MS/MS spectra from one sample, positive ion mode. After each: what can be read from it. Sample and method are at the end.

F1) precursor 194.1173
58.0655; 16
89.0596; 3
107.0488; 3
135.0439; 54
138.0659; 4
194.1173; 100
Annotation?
[M]+ of C11H16NO2; best candidate, uncertain: (4-carboxyphenyl)methyl-trimethylazanium, C[N+](C)(C)Cc1ccc(C(=O)O)cc1. RT 2.6 min.
Chance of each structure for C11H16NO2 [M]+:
- (4-carboxyphenyl)methyl-trimethylazanium, C[N+](C)(C)Cc1ccc(C(=O)O)cc1, p=0.56
- (3-carboxyphenyl)methyl-trimethylazanium, C[N+](C)(C)Cc1cccc(C(=O)O)c1, p=0.06
- other, p=0.38

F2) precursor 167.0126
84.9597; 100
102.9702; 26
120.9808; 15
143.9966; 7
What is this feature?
Reads as inorganic or metal-containing ion. RT 2.7 min.

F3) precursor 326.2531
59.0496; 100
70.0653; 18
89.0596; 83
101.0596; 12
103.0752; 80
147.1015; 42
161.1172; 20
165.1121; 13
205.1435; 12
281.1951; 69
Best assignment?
Fragments: 281.1951 C13H29O6+, 103.0752 C5H11O2+, 89.0596 C4H9O2+, 59.0496 C3H7O+. Ion formula probably C15H36NO6+. RT 2.7 min.

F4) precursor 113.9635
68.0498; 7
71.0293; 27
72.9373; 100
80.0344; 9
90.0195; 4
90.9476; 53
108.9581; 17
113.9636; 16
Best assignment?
Probably not a sample metabolite as such: iron adduct ion, FeC2H4NO+. RT 2.7 min.

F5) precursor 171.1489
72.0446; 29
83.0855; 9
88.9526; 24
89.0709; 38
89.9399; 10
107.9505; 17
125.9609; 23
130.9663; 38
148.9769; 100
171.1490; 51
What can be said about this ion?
Assigned ions: 89.0709 C3H9N2O+, 72.0446 C3H6NO+. Ion formula probably C9H19N2O+. Some main peaks are unassigned, so the spectrum may be mixed. RT 2.7 min.

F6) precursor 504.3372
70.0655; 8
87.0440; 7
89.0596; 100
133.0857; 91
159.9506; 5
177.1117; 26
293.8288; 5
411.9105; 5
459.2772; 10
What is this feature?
Fragments: 177.1117 C8H17O4+, 133.0857 C6H13O3+, 89.0596 C4H9O2+. [M+NH4]+ of C22H46O11; best candidate, uncertain: CCOCCOCCOCCOCCOCCOCCOCCOCCOCCOCCO. Likely class: Organooxygen compounds. RT 2.7 min.
Chance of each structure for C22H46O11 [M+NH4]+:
- CCOCCOCCOCCOCCOCCOCCOCCOCCOCCOCCO, p=0.63
- OCCOCCOCCOCCOCCCCOCCOCCOCCOCCOCCO, p=0.03
- other, p=0.34

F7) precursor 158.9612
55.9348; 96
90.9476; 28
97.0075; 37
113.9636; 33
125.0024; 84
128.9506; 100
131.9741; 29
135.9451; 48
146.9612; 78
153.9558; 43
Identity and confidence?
Reads as inorganic or metal-containing ion. RT 2.8 min.

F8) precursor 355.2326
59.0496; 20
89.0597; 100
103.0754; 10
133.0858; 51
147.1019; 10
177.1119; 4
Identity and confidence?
Main product ions: 133.0858 C6H13O3+, 89.0597 C4H9O2+, 59.0496 C3H7O+. [M+H]+ of C16H34O8; a weak lead is COCCOCCOCCOCCOCCOCCOCCCO or something close to it. Likely class: Organooxygen compounds. RT 2.8 min.
Chance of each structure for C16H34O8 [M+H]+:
- COCCOCCOCCOCCOCCOCCOCCOC, p=0.23
- COCCOCCOCCOCCOCCOCCOCCCO, p=0.05
- other, p=0.72

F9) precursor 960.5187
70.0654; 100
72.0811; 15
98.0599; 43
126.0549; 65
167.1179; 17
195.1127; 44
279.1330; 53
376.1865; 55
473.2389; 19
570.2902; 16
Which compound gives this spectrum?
Ion formula probably C49H70N9O11+. RT 2.8 min.

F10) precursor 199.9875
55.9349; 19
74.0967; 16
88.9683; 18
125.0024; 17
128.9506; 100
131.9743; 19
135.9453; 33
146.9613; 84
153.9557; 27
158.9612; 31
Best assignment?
Reads as inorganic or metal-containing ion. RT 2.9 min.

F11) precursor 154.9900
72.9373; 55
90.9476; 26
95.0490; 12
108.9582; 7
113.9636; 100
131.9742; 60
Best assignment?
Reads as inorganic or metal-containing ion. RT 2.9 min.

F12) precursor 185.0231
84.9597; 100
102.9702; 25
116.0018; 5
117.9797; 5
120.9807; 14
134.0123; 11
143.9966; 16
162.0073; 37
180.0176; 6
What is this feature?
Probably not a sample metabolite as such: calcium adduct ion, CaC5H9N2O3+. RT 2.9 min.

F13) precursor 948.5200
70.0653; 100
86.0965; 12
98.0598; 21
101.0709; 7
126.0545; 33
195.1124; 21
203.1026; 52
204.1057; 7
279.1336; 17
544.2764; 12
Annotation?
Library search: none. No confident formula. Fragments with one fitting formula: 126.0545 C6H8NO2+, 98.0598 C5H8NO+, 70.0653 C4H8N+. Commonly read as 70.0653 (proline immonium), though other structures fit. RT 2.9 min.

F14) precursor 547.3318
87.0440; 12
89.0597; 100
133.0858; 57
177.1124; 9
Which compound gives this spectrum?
Likely dodecaethylene glycol, OCCOCCOCCOCCOCCOCCOCCOCCOCCOCCOCCOCCO (C24H50O13, [M+H]+). Likely class: Organooxygen compounds. RT 3.0 min.
Chance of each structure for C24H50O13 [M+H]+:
- dodecaethylene glycol, OCCOCCOCCOCCOCCOCCOCCOCCOCCOCCOCCOCCO, p=0.84
- other, p=0.16

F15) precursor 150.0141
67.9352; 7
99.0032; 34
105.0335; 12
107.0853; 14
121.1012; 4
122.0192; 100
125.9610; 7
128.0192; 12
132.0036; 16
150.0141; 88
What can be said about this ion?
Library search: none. No confident formula. Mass differences fit H2O to 132.0036, CO to 122.0192. RT 3.0 min.

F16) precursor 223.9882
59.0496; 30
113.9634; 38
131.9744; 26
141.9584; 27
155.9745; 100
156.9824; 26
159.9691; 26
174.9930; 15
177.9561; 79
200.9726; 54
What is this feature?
Reads as inorganic or metal-containing ion. RT 3.0 min.

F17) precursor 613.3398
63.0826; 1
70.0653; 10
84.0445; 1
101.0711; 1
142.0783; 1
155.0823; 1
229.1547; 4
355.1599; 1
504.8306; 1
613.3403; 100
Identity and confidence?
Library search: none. No confident formula. Fragments with one fitting formula: 101.0711 C4H9N2O+, 84.0445 C4H6NO+, 70.0653 C4H8N+. Commonly read as 70.0653 (proline immonium), though other structures fit. RT 3.0 min.

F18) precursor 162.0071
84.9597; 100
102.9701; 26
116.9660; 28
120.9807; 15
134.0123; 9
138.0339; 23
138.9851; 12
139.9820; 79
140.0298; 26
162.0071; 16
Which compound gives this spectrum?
Reads as inorganic or metal-containing ion. RT 3.1 min.

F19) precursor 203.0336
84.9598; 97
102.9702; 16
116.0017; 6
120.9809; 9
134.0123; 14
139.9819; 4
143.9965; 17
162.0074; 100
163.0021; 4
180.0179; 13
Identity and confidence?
Probably not a sample metabolite as such: calcium adduct ion, CaC5H11N2O4+. RT 3.1 min.

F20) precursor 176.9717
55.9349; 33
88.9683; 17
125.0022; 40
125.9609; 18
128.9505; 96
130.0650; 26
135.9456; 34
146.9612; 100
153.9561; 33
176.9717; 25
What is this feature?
Reads as inorganic or metal-containing ion. RT 3.1 min.

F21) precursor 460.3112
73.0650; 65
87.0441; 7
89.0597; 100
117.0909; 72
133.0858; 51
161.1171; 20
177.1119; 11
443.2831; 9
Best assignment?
Fragments: 117.0909 C6H13O2+, 89.0597 C4H9O2+. Likely PEG-10EO, CCOCCOCCOCCOCCOCCOCCOCCOCCOCCO (C20H42O10, [M+NH4]+). RT 3.2 min.
Chance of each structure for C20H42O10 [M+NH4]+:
- PEG-10EO, CCOCCOCCOCCOCCOCCOCCOCCOCCOCCO, p=0.74
- other, p=0.26

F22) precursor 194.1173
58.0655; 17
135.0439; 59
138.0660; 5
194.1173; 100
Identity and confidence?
Fragments: 135.0439 C8H7O2+, 58.0655 C3H8N+. [M]+ of C11H16NO2; best candidate, uncertain: (4-carboxyphenyl)methyl-trimethylazanium, C[N+](C)(C)Cc1ccc(C(=O)O)cc1. RT 3.2 min.
Chance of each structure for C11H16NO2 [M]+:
- (4-carboxyphenyl)methyl-trimethylazanium, C[N+](C)(C)Cc1ccc(C(=O)O)cc1, p=0.57
- (3-carboxyphenyl)methyl-trimethylazanium, C[N+](C)(C)Cc1cccc(C(=O)O)c1, p=0.06
- other, p=0.37

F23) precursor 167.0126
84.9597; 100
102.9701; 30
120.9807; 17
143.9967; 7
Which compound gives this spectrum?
Reads as inorganic or metal-containing ion. RT 3.2 min.

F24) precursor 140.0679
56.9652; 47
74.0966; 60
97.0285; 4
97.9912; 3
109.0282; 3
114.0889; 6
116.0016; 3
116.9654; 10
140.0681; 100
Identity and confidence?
Ion formula C5H11NNaO2+; adduct and structure open. Another ion of the same compound would help confirm this. Some main peaks are unassigned, so the spectrum may be mixed. RT 3.2 min.

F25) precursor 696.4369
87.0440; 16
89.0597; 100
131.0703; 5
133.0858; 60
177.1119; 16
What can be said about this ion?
Main product ions: 177.1119 C8H17O4+, 133.0858 C6H13O3+, 89.0597 C4H9O2+. Likely HO-PEG15-OH, OCCOCCOCCOCCOCCOCCOCCOCCOCCOCCOCCOCCOCCOCCOCCO (C30H62O16, [M+NH4]+). Likely class: Organooxygen compounds. RT 3.2 min.
Chance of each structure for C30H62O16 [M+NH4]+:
- HO-PEG15-OH, OCCOCCOCCOCCOCCOCCOCCOCCOCCOCCOCCOCCOCCOCCOCCO, p=0.89
- other, p=0.11

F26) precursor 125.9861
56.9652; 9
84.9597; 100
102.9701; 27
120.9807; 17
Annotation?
Probably not a sample metabolite as such: calcium adduct ion, CaC3H4NO2+. RT 3.2 min.

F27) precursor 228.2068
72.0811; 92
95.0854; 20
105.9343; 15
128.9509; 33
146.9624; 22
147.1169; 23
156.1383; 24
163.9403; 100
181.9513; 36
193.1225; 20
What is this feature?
Ion formula probably C12H26N3O+. A better scan would help confirm this. RT 3.2 min.

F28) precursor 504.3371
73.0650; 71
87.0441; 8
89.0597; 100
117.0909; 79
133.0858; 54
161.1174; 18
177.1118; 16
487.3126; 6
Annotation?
Peaks explained: 177.1118 C8H17O4+, 161.1174 C8H17O3+, 133.0858 C6H13O3+, 117.0909 C6H13O2+, 89.0597 C4H9O2+, 73.0650 C4H9O+. [M+NH4]+ of C22H46O11; best candidate, uncertain: CCOCCOCCOCCOCCOCCOCCOCCOCCOCCOCCO. Likely class: Organooxygen compounds. RT 3.3 min.
Chance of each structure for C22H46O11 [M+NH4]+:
- CCOCCOCCOCCOCCOCCOCCOCCOCCOCCOCCO, p=0.62
- other, p=0.38

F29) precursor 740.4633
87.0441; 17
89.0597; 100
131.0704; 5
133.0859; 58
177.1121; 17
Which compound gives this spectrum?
Likely HO-PEG16-OH, OCCOCCOCCOCCOCCOCCOCCOCCOCCOCCOCCOCCOCCOCCOCCOCCO (C32H66O17, [M+NH4]+). Likely class: Organooxygen compounds. RT 3.3 min.
Chance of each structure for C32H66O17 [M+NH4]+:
- HO-PEG16-OH, OCCOCCOCCOCCOCCOCCOCCOCCOCCOCCOCCOCCOCCOCCOCCOCCO, p=0.84
- other, p=0.16

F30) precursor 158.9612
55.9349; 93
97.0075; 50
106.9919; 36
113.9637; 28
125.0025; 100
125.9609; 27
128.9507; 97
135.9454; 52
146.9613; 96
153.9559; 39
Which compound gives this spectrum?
Reads as inorganic or metal-containing ion. RT 3.3 min.

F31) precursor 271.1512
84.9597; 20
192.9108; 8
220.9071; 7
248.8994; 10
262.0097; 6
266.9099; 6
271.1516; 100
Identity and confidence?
Reads as inorganic or metal-containing ion. RT 3.3 min.

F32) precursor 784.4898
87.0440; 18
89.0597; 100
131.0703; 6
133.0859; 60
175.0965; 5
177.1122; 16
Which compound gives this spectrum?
Fragment formulas: 177.1122 C8H17O4+, 175.0965 C8H15O4+, 133.0859 C6H13O3+, 131.0703 C6H11O3+, 89.0597 C4H9O2+, 87.0440 C4H7O2+. Likely HO-PEG17-OH, OCCOCCOCCOCCOCCOCCOCCOCCOCCOCCOCCOCCOCCOCCOCCOCCOCCO (C34H70O18, [M+NH4]+). Likely class: Organooxygen compounds. RT 3.3 min.
Chance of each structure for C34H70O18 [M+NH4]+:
- HO-PEG17-OH, OCCOCCOCCOCCOCCOCCOCCOCCOCCOCCOCCOCCOCCOCCOCCOCCOCCO, p=0.87
- other, p=0.13

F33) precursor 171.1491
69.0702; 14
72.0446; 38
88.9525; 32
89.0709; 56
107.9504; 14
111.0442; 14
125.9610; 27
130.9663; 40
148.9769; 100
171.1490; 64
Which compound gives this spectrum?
Assigned ions: 89.0709 C3H9N2O+, 72.0446 C3H6NO+, 69.0702 C5H9+. Ion formula probably C9H19N2O+. Some main peaks are unassigned, so the spectrum may be mixed. RT 3.3 min.

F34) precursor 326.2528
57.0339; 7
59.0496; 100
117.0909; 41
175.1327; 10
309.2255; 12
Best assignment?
Fragments: 175.1327 C9H19O3+, 117.0909 C6H13O2+, 59.0496 C3H7O+. Likely PPG (5), CC(O)COC(C)COC(C)COC(C)COC(C)CO (C15H32O6, [M+NH4]+). Likely class: Organooxygen compounds. RT 3.4 min.
Chance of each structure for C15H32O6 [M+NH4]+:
- PPG (5), CC(O)COC(C)COC(C)COC(C)COC(C)CO, p=0.71
- OCCCOCCCOCCCOCCCOCCCO, p=0.09
- CC(O)COCC(C)OC(C)COCC(C)OC(C)CO, p=0.03
- other, p=0.17

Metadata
Organism: Homo sapiens
Instrument: Q Exactive
Preparation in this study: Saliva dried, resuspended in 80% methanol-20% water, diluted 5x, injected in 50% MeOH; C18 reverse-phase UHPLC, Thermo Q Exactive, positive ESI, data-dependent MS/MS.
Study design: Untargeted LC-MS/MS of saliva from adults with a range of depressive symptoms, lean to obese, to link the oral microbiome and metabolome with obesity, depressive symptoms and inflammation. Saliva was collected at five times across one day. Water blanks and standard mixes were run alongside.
Run details: extract: 80% methanol; time: 16:00 h; material: saliva
Title: SEED - Saliva Dataset
Repository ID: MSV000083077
